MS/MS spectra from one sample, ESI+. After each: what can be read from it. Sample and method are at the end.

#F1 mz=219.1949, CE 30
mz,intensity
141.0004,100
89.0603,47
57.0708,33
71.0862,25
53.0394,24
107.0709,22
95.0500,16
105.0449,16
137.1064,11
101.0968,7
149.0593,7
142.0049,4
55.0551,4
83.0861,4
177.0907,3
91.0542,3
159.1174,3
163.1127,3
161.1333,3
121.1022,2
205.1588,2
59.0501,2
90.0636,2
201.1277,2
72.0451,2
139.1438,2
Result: The ion is C12H27O3+. Likely class: Organooxygen compounds. Retention 884 s.
Annotated peaks: 107.0709 C4H11O3+ | 101.0968 C6H13O+ | 71.0862 C5H11+ | 57.0708 C4H9+ | 53.0394 C4H5+

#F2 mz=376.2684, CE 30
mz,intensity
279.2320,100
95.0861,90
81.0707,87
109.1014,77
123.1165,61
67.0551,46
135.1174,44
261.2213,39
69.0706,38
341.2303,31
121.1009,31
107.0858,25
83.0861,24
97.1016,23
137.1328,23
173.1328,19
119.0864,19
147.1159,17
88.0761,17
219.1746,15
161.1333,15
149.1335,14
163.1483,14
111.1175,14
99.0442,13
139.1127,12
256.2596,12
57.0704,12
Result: Ion C19H38NO6+, likely [M+NH4]+ of C19H34O6; structure open. Retention 884 s.
Annotated peaks: 279.2320 C18H31O2+ (loss of CH7NO4) | 261.2213 C18H29O+ | 173.1328 C13H17+ | 163.1483 C12H19+ | 161.1333 C12H17+ | 149.1335 C11H17+ | 139.1127 C9H15O+ | 137.1328 C10H17+ | 135.1174 C10H15+ | 123.1165 C9H15+ | 121.1009 C9H13+ | 119.0864 C9H11+ | 111.1175 C8H15+ | 109.1014 C8H13+ | 107.0858 C8H11+ | 99.0442 C5H7O2+ | 97.1016 C7H13+ | 95.0861 C7H11+ | 83.0861 C6H11+ | 81.0707 C6H9+ | 69.0706 C5H9+ | 67.0551 C5H7+ | 57.0704 C4H9+

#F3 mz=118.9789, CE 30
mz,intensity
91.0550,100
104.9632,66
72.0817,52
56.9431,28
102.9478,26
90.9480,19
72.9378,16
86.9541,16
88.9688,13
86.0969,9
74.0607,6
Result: Reads as inorganic or metal-containing ion. This scan alone may not settle the call. Retention 884 s.

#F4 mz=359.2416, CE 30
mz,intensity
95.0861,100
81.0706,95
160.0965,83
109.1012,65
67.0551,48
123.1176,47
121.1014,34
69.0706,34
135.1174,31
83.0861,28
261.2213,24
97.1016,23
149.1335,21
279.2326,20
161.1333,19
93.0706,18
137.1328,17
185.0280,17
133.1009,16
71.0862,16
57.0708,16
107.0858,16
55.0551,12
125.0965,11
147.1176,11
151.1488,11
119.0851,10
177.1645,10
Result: Ion C19H35O6+, likely [M+H]+ of C19H34O6; structure open. Retention 885 s.
Annotated peaks: 279.2326 C18H31O2+ (loss of CH4O4) | 261.2213 C18H29O+ (loss of CH6O5) | 177.1645 C13H21+ | 161.1333 C12H17+ | 151.1488 C11H19+ | 149.1335 C11H17+ | 147.1176 C11H15+ | 137.1328 C10H17+ | 135.1174 C10H15+ | 133.1009 C10H13+ | 125.0965 C8H13O+ | 123.1176 C9H15+ | 121.1014 C9H13+ | 119.0851 C9H11+ | 109.1012 C8H13+ | 107.0858 C8H11+ | 97.1016 C7H13+ | 95.0861 C7H11+ | 93.0706 C7H9+ | 83.0861 C6H11+ | 81.0706 C6H9+ | 71.0862 C5H11+ | 69.0706 C5H9+ | 67.0551 C5H7+ | 57.0708 C4H9+ | 55.0551 C4H7+

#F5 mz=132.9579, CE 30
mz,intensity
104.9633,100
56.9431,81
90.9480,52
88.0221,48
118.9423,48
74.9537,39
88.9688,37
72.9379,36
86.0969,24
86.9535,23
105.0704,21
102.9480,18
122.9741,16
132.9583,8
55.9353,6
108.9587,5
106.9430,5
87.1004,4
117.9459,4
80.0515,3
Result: Reads as inorganic or metal-containing ion. Retention 885 s.

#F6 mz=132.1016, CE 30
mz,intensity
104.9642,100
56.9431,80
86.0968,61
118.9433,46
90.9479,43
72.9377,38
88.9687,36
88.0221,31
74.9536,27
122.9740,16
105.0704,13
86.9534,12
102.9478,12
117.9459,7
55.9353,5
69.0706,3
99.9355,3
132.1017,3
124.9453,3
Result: The ion is C6H14NO2+. Much of the strong signal is not assigned to this ion. Retention 885 s.

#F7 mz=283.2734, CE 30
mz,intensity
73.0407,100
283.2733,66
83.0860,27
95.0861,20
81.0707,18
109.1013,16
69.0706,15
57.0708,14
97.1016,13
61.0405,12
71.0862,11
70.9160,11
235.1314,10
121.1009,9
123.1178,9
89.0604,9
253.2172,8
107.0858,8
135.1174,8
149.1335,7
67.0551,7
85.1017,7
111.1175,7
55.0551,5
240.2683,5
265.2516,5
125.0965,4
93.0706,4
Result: Small ions: 111.1175 C8H15+, 109.1013 C8H13+, 97.1016 C7H13+, 95.0861 C7H11+, 85.1017 C6H13+, 83.0860 C6H11+, 71.0862 C5H11+, 69.0706 C5H9+. Retention 886 s.

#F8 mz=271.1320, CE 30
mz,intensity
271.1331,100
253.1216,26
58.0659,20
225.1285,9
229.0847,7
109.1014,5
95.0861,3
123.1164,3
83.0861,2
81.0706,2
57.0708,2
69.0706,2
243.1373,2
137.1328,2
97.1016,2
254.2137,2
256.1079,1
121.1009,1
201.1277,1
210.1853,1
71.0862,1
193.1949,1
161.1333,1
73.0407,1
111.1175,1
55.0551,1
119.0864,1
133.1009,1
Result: Ion C17H19O3+, likely [M+H]+ of C17H18O3; structure open. Retention 887 s.

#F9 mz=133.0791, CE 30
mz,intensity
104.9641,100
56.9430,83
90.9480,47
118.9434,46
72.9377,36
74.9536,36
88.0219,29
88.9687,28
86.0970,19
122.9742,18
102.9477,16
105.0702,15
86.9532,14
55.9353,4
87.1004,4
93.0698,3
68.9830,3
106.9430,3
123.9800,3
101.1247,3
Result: Reads as inorganic or metal-containing ion. The spectrum may be mixed. Retention 887 s.

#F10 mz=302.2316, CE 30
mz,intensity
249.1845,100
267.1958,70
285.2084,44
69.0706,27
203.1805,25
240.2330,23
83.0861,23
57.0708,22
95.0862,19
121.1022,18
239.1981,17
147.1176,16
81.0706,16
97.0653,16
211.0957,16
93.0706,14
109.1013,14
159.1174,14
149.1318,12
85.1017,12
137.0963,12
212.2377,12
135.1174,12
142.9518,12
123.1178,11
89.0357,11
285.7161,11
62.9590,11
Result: The ion is C16H32NO4+. Retention 887 s.
Annotated peaks: 267.1958 C16H27O3+ (loss of H2O + NH3) | 240.2330 C15H30NO+ (loss of CH2O3) | 212.2377 C14H30N+ (loss of C2H2O4) | 203.1805 C15H23+ (loss of CH9NO4) | 159.1174 C12H15+ | 147.1176 C11H15+ | 137.0963 C9H13O+ | 135.1174 C10H15+ | 123.1178 C9H15+ | 121.1022 C9H13+ | 109.1013 C8H13+ | 97.0653 C6H9O+ | 95.0862 C7H11+ | 93.0706 C7H9+ | 85.1017 C6H13+ | 83.0861 C6H11+ | 81.0706 C6H9+ | 69.0706 C5H9+ | 57.0708 C4H9+

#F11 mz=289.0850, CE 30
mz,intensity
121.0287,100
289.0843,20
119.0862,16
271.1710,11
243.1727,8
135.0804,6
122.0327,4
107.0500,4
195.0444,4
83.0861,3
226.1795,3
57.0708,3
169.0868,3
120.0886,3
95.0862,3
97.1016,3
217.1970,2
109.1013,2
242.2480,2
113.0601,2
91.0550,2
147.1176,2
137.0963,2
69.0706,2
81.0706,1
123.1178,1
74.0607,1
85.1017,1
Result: Ion C19H13O3+, likely [M+H]+ of C19H12O3; structure open. Retention 888 s.
Possible structures for C19H12O3 [M+H]+ (probability): 0.06 O=C(c1ccc2oc3ccccc3c2c1)c1ccccc1O (in silico) | 0.03 O=C(c1ccc(O)cc1)c1ccc2oc3ccccc3c2c1 (in silico) | 0.03 O=C(c1ccc(O)cc1)c1cc2c(ccc3ccccc32)o1 (in silico) | 0.88 not listed
Annotated peaks: 289.0843 C19H13O3+ precursor | 121.0287 C7H5O2+

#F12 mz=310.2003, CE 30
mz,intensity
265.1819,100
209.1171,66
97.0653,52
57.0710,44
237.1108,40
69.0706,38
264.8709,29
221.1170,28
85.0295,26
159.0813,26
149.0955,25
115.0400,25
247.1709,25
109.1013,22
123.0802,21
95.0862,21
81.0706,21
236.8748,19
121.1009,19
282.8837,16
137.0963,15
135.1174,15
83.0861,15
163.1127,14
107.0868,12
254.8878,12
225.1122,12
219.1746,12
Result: Ion C17H28NO4+, likely [M+NH4]+ of C17H24O4; structure open. Retention 888 s.
Annotated peaks: 247.1709 C16H23O2+ (loss of CH5NO2) | 225.1122 C12H17O4+ (loss of C5H11N) | 221.1170 C13H17O3+ (loss of C4H11NO) | 219.1746 C15H23O+ (loss of C2H5NO3) | 209.1171 C12H17O3+ | 163.1127 C11H15O+ | 159.0813 C11H11O+ | 137.0963 C9H13O+ | 135.1174 C10H15+ | 123.0802 C8H11O+ | 121.1009 C9H13+ | 115.0400 C5H7O3+ | 109.1013 C8H13+ | 107.0868 C8H11+ | 97.0653 C6H9O+ | 95.0862 C7H11+ | 85.0295 C4H5O2+ | 83.0861 C6H11+ | 81.0706 C6H9+ | 69.0706 C5H9+ | 57.0710 C4H9+

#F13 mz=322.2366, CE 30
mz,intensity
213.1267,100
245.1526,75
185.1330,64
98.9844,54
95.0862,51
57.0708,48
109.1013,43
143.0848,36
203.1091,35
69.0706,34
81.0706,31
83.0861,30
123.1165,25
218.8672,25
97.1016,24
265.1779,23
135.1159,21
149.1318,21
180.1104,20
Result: Tentative composition C19H32NO3+. Retention 888 s.

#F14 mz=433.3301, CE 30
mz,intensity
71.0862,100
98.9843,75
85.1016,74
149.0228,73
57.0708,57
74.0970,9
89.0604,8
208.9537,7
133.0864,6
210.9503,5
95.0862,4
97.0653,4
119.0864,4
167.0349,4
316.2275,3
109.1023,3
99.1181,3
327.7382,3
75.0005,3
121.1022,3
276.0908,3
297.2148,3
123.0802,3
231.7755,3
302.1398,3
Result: Ion C27H45O4+, likely [M+H]+ of C27H44O4; structure open. Likely class: Benzene and substituted derivatives. Retention 889 s.
Possible structures for C27H44O4 [M+H]+ (probability): 0.14 CC(C)CCCCCCCOC(=O)c1ccccc1C(=O)OCCCCCCC(C)C | 0.09 2-O-decyl 1-O-nonyl benzene-1,2-dicarboxylate, CCCCCCCCCCOC(=O)c1ccccc1C(=O)OCCCCCCCCC | 0.77 not listed
Annotated peaks: 149.0228 C8H5O3+ | 85.1016 C6H13+ | 71.0862 C5H11+ | 57.0708 C4H9+

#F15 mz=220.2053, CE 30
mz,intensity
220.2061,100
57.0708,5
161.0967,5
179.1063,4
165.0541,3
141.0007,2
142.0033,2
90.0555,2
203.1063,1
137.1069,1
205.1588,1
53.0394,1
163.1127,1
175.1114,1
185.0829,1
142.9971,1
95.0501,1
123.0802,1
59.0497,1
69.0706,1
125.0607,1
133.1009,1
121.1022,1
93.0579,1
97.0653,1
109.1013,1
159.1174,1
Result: Tentative composition C15H26N+. Retention 890 s.

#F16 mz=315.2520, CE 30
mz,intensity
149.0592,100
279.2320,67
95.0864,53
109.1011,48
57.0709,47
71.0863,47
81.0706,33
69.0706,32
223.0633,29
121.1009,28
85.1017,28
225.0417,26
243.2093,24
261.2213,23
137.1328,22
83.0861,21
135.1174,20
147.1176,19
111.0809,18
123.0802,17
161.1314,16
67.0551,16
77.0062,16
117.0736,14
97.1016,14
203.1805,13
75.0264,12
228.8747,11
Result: Ion C18H35O4+, likely [M+H]+ of C18H34O4; structure open. Retention 890 s.
Annotated peaks: 279.2320 C18H31O2+ (loss of 2 H2O) | 261.2213 C18H29O+ (loss of 3 H2O) | 203.1805 C15H23+ | 147.1176 C11H15+ | 137.1328 C10H17+ | 135.1174 C10H15+ | 123.0802 C8H11O+ | 121.1009 C9H13+ | 111.0809 C7H11O+ | 109.1011 C8H13+ | 97.1016 C7H13+ | 95.0864 C7H11+ | 85.1017 C6H13+ | 83.0861 C6H11+ | 81.0706 C6H9+ | 71.0863 C5H11+ | 69.0706 C5H9+ | 67.0551 C5H7+ | 57.0709 C4H9+

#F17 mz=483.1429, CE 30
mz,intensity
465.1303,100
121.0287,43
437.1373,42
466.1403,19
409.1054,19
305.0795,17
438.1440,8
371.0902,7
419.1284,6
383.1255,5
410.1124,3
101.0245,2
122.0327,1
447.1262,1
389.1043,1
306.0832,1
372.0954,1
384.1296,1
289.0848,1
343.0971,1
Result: Ion C29H23O7+, likely [M+H]+ of C29H22O7; structure open. Retention 890 s.

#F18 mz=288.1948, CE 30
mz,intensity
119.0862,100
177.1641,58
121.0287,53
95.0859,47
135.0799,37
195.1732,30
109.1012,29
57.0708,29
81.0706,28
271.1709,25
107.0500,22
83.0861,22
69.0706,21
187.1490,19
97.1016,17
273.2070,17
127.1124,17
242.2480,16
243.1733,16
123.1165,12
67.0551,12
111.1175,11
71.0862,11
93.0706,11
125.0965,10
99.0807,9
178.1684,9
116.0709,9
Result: Ion C18H26NO2+, likely [M+NH4]+ of C18H22O2; structure open. Retention 891 s.
Annotated peaks: 271.1709 C18H23O2+ (loss of NH3) | 187.1490 C14H19+ | 177.1641 C13H21+ | 135.0799 C9H11O+ | 127.1124 C8H15O+ | 125.0965 C8H13O+ | 123.1165 C9H15+ | 121.0287 C7H5O2+ | 119.0862 C9H11+ | 111.1175 C8H15+ | 109.1012 C8H13+ | 107.0500 C7H7O+ | 99.0807 C6H11O+ | 97.1016 C7H13+ | 95.0859 C7H11+ | 93.0706 C7H9+ | 83.0861 C6H11+ | 81.0706 C6H9+ | 71.0862 C5H11+ | 69.0706 C5H9+ | 67.0551 C5H7+ | 57.0708 C4H9+

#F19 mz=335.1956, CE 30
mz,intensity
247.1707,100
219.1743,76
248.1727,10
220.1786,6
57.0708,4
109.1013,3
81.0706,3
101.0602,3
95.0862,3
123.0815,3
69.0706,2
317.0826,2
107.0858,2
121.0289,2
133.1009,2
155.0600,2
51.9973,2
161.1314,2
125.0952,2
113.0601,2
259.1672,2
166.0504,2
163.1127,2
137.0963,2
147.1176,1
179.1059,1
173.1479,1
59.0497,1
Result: Candidate ion formulas, none certain: C18H27N2O4+ (69% of fragment height). If right, neutral C18H26N2O4, [M+H]+. Assuming C18H27N2O4+: fragments: 247.1707 C16H23O2+, 219.1743 C15H23O+, 57.0708 C4H9+. Retention 891 s.

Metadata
Source: Homo sapiens
Instrument: Agilent 6545 QTOF
Run details: strain: MDA-MB-231; material: breast cancer cells; genotype: control (empty vector); extract: 80% methanol; chromatography: Reversed phase; Agilent InfityLab Poroshell 120 SB-C18 (100 x 2.1mm, 2.7um)
Data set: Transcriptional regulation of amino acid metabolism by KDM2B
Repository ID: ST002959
